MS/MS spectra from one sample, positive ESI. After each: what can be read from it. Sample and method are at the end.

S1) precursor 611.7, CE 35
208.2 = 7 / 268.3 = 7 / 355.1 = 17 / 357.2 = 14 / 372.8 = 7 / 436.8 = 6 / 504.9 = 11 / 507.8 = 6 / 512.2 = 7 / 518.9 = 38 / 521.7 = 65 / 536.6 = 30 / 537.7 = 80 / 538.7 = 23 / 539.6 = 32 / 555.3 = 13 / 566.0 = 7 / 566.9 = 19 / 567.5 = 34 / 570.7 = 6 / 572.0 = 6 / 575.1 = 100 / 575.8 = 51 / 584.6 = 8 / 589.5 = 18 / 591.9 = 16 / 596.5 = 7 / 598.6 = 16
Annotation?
Likely inorganic or metal-containing ion. (p = 0.65). It comes off at 6310 s.

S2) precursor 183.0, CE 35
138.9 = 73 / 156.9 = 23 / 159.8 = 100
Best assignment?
Likely inorganic or metal-containing ion. (p = 0.65). It comes off at 6311 s.

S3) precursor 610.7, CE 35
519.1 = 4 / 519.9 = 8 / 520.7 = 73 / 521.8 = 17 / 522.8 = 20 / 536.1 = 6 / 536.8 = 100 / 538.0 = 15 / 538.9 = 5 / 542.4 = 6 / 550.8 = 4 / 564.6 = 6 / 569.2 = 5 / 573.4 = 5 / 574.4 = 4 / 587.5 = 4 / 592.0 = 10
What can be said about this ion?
Likely inorganic or metal-containing ion. (p = 0.65). It comes off at 6320 s.

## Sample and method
Acquired on: LTQ-FT (Thermo Fisher Scientific)
Sample metadata: a blank or control run
Dataset: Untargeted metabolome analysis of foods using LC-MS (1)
